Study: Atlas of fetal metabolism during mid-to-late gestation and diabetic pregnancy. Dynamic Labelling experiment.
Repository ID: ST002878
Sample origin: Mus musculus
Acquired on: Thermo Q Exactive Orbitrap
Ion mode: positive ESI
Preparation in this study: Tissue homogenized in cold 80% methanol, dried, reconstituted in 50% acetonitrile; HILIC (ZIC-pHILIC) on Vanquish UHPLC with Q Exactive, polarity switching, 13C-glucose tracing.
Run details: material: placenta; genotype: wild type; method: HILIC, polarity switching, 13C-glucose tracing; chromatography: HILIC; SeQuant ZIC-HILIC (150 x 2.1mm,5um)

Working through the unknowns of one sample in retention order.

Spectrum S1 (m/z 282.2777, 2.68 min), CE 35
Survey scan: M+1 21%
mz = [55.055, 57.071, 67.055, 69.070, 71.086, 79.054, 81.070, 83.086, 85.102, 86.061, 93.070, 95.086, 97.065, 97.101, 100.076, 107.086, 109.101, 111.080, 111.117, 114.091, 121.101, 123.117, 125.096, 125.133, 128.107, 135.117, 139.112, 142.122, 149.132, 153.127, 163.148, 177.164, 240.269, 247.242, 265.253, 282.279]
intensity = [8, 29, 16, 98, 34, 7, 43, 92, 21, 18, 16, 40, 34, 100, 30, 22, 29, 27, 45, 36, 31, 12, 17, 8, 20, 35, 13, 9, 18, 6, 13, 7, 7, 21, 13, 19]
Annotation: C18H36NO+; most likely C18H35NO as [M+H]+. No structure assigned. Likely class: Fatty Acyls.
Fragment ions: m/z 282.279 precursor; m/z 265.253 C18H33O+; m/z 247.242 C18H31+; m/z 240.269 C16H34N+; m/z 153.127 C10H17O+; m/z 149.132 C11H17+; m/z 142.122 C8H16NO+; m/z 139.112 C9H15O+; m/z 135.117 C10H15+; m/z 128.107 C7H14NO+; m/z 125.133 C9H17+; m/z 125.096 C8H13O+; m/z 123.117 C9H15+; m/z 121.101 C9H13+; m/z 114.091 C6H12NO+; m/z 111.117 C8H15+; m/z 111.080 C7H11O+; m/z 109.101 C8H13+; m/z 107.086 C8H11+; m/z 100.076 C5H10NO+; m/z 97.101 C7H13+; m/z 97.065 C6H9O+; m/z 95.086 C7H11+; m/z 93.070 C7H9+; m/z 86.061 C4H8NO+; m/z 85.102 C6H13+; m/z 83.086 C6H11+; m/z 81.070 C6H9+; m/z 79.054 C6H7+; m/z 71.086 C5H11+; m/z 69.070 C5H9+; m/z 67.055 C5H7+; m/z 57.071 C4H9+; m/z 55.055 C4H7+

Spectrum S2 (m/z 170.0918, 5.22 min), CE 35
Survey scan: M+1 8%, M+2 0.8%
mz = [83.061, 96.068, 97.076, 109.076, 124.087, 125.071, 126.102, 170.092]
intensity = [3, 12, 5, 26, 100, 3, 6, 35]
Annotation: Likely 1-Methyl-L-histidine, Cn1cnc(CC(N)C(=O)O)c1 (C7H11N3O2, [M+H]+).
Fragment ions: m/z 170.092 precursor; m/z 126.102 C6H12N3+; m/z 124.087 C6H10N3+; m/z 109.076 C6H9N2+; m/z 97.076 C5H9N2+
Possible structures for C7H11N3O2 [M+H]+ (probability): 0.79 1-Methyl-L-histidine, Cn1cnc(CC(N)C(=O)O)c1; 0.04 3-methylhistidine, Cn1cncc1CC(N)C(=O)O; 0.17 other

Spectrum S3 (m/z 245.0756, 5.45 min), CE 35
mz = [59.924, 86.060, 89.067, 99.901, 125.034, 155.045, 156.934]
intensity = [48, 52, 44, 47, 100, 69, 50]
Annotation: [M+H]+ of C9H12N2O6; a weak lead is Pseudouridine, O=c1[nH]cc(C2OC(CO)C(O)C2O)c(=O)[nH]1 or something close to it. The spectrum may be mixed.
Fragment ions: m/z 155.045 C6H7N2O3+; m/z 125.034 C5H5N2O2+; m/z 86.060 C4H8NO+
Possible structures for C9H12N2O6 [M+H]+ (probability): 0.48 Pseudouridine, O=c1[nH]cc(C2OC(CO)C(O)C2O)c(=O)[nH]1; 0.23 5-(3,4,5-trihydroxyoxan-2-yl)-1H-pyrimidine-2,4-dione, O=c1[nH]cc(C2OCC(O)C(O)C2O)c(=O)[nH]1; 0.09 NC(=O)c1coc(C2OC(CO)C(O)C2O)n1; 0.20 other

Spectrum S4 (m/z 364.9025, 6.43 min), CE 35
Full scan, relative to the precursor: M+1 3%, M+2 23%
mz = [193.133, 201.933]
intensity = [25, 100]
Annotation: Reads as inorganic or metal-containing ion.

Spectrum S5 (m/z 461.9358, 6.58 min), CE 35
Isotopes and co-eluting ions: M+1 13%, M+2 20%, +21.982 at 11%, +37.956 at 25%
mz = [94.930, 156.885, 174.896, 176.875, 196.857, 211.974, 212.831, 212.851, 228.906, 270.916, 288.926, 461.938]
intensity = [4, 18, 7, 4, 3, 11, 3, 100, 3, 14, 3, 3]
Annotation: Reads as inorganic or metal-containing ion.

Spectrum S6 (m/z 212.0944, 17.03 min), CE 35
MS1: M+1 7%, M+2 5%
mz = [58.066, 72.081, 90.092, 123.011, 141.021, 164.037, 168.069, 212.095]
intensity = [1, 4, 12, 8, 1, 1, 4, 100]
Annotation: The ion is C7H18NO4S+.
Fragment ions: m/z 212.095 precursor; m/z 168.069 C5H14NO3S+; m/z 164.037 C5H10NO3S+; m/z 141.021 C3H9O4S+; m/z 123.011 C3H7O3S+; m/z 90.092 C4H12NO+; m/z 72.081 C4H10N+; m/z 58.066 C3H8N+
Possible structures for C7H17NO4S [M+H]+ (probability): 0.30 C[N+](C)(CCO)CCCS(=O)(=O)[O-]; 0.70 other

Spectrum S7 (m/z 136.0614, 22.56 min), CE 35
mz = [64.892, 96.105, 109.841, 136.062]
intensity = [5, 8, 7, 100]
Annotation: Best ion formula, uncertain: C5H6N5+. The spectrum may be mixed.

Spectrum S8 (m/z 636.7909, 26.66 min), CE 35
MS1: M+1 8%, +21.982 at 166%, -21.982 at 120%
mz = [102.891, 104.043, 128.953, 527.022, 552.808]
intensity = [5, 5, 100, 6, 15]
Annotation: Reads as inorganic or metal-containing ion.

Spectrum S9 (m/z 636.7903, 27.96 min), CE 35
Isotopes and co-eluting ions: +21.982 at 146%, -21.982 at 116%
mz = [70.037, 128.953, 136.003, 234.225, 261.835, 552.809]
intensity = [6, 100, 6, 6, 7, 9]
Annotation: Reads as inorganic or metal-containing ion.
